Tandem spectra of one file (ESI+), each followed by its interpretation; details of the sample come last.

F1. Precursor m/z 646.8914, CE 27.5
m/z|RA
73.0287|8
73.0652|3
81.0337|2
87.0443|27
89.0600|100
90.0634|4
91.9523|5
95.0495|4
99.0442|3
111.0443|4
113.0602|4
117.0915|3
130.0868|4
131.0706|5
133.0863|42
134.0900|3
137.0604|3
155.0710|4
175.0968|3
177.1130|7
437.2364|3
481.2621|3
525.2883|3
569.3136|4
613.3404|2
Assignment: Small ions: 89.0600 C4H9O2+, 87.0443 C4H7O2+, 73.0287 C3H5O2+. Formula: undetermined. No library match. It comes off at 72 s.

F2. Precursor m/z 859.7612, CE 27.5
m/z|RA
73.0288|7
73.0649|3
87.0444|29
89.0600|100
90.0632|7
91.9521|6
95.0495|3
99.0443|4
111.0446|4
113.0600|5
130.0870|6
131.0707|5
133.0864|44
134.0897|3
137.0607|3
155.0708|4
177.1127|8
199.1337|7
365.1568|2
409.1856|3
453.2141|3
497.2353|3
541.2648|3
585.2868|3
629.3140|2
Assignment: Small ions: 89.0600 C4H9O2+, 87.0444 C4H7O2+, 73.0288 C3H5O2+. Formula: undetermined. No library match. It comes off at 72 s.

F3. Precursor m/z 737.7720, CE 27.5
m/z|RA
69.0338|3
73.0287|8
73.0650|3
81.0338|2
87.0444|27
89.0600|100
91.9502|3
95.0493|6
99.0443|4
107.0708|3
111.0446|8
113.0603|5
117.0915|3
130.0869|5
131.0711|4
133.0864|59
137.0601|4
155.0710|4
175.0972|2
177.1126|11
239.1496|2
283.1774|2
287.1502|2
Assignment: Small ions: 89.0600 C4H9O2+, 87.0444 C4H7O2+, 73.0287 C3H5O2+. Formula: undetermined. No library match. The spectrum may be mixed. It comes off at 73 s.

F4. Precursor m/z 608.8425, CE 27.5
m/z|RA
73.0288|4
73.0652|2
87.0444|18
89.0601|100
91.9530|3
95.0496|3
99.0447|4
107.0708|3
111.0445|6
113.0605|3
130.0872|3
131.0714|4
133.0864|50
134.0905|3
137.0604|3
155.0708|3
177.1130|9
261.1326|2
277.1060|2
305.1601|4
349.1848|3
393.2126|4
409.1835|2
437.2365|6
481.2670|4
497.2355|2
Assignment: Small ions: 89.0601 C4H9O2+, 87.0444 C4H7O2+. Formula: undetermined. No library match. The spectrum may be mixed. It comes off at 75 s.

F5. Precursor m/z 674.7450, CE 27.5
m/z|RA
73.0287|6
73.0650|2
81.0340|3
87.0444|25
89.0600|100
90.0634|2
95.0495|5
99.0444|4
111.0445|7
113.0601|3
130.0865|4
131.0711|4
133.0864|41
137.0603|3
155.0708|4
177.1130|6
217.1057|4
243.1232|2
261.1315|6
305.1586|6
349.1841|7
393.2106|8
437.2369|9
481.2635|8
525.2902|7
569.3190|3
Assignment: Small ions: 89.0600 C4H9O2+, 87.0444 C4H7O2+, 73.0287 C3H5O2+. Formula: undetermined. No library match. It comes off at 75 s.

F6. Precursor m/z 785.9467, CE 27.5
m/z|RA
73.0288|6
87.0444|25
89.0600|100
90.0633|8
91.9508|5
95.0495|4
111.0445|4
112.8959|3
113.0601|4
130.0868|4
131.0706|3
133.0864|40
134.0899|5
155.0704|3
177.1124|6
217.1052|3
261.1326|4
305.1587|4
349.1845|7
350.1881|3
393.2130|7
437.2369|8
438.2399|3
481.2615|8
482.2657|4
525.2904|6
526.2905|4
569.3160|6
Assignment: Small ions: 89.0600 C4H9O2+, 87.0444 C4H7O2+, 73.0288 C3H5O2+. Formula: undetermined. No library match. The spectrum may be mixed. It comes off at 77 s.

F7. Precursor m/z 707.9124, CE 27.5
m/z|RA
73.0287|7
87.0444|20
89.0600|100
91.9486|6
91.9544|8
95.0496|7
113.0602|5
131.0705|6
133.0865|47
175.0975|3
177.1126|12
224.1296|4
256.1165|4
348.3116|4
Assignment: Small ions: 89.0600 C4H9O2+, 87.0444 C4H7O2+, 73.0287 C3H5O2+. Formula: undetermined. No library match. The spectrum may be mixed. It comes off at 78 s.

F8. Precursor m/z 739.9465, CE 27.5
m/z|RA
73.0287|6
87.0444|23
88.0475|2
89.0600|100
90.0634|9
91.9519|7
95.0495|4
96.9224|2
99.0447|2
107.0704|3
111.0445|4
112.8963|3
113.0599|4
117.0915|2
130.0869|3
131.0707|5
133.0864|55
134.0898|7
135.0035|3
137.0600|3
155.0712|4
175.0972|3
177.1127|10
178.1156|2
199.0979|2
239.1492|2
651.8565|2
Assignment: Small ions: 89.0600 C4H9O2+, 87.0444 C4H7O2+, 73.0287 C3H5O2+. Formula: undetermined. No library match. The spectrum may be mixed. It comes off at 78 s.

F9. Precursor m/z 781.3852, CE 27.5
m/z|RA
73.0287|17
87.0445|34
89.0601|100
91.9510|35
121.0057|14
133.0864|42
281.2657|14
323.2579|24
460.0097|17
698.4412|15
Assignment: Small ions: 89.0601 C4H9O2+, 87.0445 C4H7O2+, 73.0287 C3H5O2+. Formula: undetermined. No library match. The spectrum may be mixed. It comes off at 91 s.

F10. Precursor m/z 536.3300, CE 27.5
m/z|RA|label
66.9227|5|
81.9875|5|
86.0969|9|C5H12N+
91.9522|15|
104.1074|65|C5H14NO+
184.0741|100|C5H15NO4P+
522.7318|7|
536.3354|11|C26H51NO8P+ (precursor)
Assignment: A weak lead: LPC 18:2;O, C26H50NO8P, [M+H]+. Confidence 0.93. It comes off at 110 s.

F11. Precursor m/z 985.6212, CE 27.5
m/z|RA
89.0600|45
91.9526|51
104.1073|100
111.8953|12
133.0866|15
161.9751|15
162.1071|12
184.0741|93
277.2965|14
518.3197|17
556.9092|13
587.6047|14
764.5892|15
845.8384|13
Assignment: Small ions: 104.1073 C5H14NO+, 89.0600 C4H9O2+. Formula: undetermined. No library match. It comes off at 138 s.

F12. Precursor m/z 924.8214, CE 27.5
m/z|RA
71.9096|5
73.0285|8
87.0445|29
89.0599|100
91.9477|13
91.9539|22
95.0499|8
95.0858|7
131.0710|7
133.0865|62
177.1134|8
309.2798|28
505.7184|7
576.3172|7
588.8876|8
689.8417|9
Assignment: Small ions: 95.0858 C7H11+, 89.0599 C4H9O2+, 87.0445 C4H7O2+, 73.0285 C3H5O2+. Formula: undetermined. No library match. It comes off at 143 s.

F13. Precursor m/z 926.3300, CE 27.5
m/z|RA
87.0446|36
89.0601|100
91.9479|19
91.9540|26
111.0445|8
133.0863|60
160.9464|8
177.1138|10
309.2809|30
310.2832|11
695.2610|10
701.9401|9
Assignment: Small ions: 89.0601 C4H9O2+, 87.0446 C4H7O2+. Formula: undetermined. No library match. The spectrum may be mixed. It comes off at 143 s.

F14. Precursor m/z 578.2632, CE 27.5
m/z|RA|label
68.1010|10|
88.0764|14|C4H10NO+
91.9489|22|
91.9545|27|
104.1076|44|C5H14NO+
125.0162|51|
125.8856|12|
179.0634|49|
191.1064|15|C12H15O2+
207.0596|41|
286.2269|15|
372.2183|100|
378.3756|13|
578.2675|30|C26H47KNNaO7P+ (precursor)
Assignment: Tentative composition C26H47KNNaO7P+. Another ion of the same compound would help confirm this. Confidence 0.72. It comes off at 144 s.

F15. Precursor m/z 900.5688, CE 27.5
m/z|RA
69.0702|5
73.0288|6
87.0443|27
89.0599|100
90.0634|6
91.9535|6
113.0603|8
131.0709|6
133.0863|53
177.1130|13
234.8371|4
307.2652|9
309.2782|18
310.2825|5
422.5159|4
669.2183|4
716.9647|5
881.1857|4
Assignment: Small ions: 89.0599 C4H9O2+, 87.0443 C4H7O2+, 73.0288 C3H5O2+. Formula: undetermined. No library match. It comes off at 150 s.

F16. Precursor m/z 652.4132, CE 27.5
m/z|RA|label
53.0491|13|
89.0600|100|C4H9O2+
91.9502|76|
104.1073|39|
133.0866|58|C6H13O3+
183.8872|19|
316.2190|22|C24H28+•
Assignment: Tentative composition C28H62NO15+. Confidence 0.73. It comes off at 150 s.

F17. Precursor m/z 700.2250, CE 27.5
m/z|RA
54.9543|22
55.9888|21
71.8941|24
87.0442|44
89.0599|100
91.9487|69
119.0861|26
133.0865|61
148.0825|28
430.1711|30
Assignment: Small ions: 119.0861 C9H11+, 89.0599 C4H9O2+, 87.0442 C4H7O2+. Formula: undetermined. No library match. It comes off at 151 s.

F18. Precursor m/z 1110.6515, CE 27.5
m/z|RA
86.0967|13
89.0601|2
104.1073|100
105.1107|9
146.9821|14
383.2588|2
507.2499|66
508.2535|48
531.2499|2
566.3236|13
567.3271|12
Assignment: Tentative composition C56H100N2NaO14P2+. The selected precursor is its M+1 isotope peak. Confidence 0.87. It comes off at 153 s.

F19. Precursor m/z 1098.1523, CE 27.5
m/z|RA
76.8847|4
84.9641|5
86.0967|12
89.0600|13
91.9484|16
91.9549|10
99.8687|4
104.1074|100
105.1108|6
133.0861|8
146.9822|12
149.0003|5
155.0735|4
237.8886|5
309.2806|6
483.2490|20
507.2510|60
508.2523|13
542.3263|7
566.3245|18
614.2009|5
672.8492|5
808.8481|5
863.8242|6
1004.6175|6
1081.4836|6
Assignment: Small ions: 104.1074 C5H14NO+, 89.0600 C4H9O2+, 86.0967 C5H12N+. Formula: undetermined. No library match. It comes off at 156 s.

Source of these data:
Organism: Mus musculus
Mass spectrometer: Thermo Q Exactive Orbitrap
Study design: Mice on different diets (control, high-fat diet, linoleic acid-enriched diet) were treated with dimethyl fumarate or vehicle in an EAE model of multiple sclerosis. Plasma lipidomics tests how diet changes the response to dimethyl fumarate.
This injection: material: blood plasma; treatment: dimethyl fumarate; medium: high-fat diet; diet: HFD; chromatography: Reversed phase; Thermo Acclaim C30 (150 x 2.1mm,3um)
Study: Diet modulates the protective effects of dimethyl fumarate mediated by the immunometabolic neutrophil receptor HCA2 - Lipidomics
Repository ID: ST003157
